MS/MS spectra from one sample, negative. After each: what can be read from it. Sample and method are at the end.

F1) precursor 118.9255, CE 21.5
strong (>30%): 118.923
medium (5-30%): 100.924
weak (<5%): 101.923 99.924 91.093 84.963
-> Reads as inorganic or metal-containing ion. Estimated probability 0.80. The spectrum may be mixed. RT 23.1 min.

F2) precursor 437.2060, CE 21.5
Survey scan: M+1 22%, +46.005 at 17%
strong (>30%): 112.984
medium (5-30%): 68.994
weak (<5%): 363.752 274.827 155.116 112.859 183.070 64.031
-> Ion formula probably C23H30N2NaO5-. Another ion of the same compound would help confirm this. RT 23.0 min.

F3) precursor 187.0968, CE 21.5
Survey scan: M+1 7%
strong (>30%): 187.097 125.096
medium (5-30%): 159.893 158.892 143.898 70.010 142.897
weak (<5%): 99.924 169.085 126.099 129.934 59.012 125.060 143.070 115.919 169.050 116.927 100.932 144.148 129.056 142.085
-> Reads as inorganic or metal-containing ion. A better scan would help confirm this. Estimated probability 0.78. RT 23.1 min.

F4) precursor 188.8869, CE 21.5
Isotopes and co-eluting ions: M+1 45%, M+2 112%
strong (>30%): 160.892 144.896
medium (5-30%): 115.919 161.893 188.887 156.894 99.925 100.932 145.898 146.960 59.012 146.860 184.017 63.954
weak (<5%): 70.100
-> Reads as inorganic or metal-containing ion. Estimated probability 0.80. RT 23.1 min.

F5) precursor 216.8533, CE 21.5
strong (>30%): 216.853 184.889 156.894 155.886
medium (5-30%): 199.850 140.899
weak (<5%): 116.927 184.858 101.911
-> Reads as inorganic or metal-containing ion. Estimated probability 0.80. The spectrum may be mixed. RT 23.1 min.

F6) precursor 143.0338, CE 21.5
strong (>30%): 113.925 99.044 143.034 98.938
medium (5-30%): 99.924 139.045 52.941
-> Reads as inorganic or metal-containing ion. Estimated probability 0.80. The spectrum may be mixed. RT 23.1 min.

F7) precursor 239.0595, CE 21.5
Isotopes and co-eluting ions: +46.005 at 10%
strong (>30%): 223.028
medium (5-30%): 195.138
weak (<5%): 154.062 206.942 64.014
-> Tentative formulas, best first: C11H12ClN2O2-, score 0.24. RT 23.1 min.

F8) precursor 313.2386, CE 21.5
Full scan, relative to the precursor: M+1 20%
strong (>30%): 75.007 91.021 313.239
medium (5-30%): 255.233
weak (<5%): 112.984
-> Likely formula C18H34O4 ([M-H]-, ion C18H33O4-). Much of the strong signal is not assigned to this ion. RT 23.1 min.

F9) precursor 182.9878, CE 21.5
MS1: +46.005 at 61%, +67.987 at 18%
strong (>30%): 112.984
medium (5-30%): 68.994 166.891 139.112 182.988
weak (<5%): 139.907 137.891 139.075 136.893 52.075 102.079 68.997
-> Reads as inorganic or metal-containing ion. Estimated probability 0.80. RT 23.1 min.

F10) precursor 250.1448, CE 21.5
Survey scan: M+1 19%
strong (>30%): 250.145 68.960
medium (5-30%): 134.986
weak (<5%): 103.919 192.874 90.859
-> Reads as inorganic or metal-containing ion. A better scan would help confirm this. Estimated probability 0.78. RT 23.1 min.

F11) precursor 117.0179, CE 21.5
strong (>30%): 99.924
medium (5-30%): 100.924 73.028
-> Reads as inorganic or metal-containing ion. Estimated probability 0.80. The spectrum may be mixed. RT 23.0 min.

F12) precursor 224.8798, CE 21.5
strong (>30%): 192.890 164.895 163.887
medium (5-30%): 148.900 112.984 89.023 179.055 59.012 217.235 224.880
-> Reads as inorganic or metal-containing ion. Estimated probability 0.80. RT 23.0 min.

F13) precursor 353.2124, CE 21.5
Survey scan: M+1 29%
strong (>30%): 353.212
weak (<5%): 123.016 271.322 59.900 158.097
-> Ion formula probably C23H29O3-. A better scan would help confirm this. RT 23.1 min.

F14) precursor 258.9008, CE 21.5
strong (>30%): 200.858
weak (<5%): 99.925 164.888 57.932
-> Reads as inorganic or metal-containing ion. A better scan would help confirm this. Estimated probability 0.78. RT 23.1 min.

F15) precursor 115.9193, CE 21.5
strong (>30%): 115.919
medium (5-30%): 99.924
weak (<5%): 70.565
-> Reads as inorganic or metal-containing ion. A better scan would help confirm this. Estimated probability 0.78. RT 23.1 min.

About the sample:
Organism or sample type: Solanum lycopersicum
Instrument: Thermo Q Exactive Plus Orbitrap
Preparation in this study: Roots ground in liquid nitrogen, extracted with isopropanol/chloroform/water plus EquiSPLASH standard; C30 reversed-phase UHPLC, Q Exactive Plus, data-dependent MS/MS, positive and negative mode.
Sample metadata: strain: Moneymaker; material: roots; method: C30 reversed phase, negative mode; treatment: hypoxia (48 h waterlogging); extract: isopropanol/chloroform/methanol lipid extraction
Title: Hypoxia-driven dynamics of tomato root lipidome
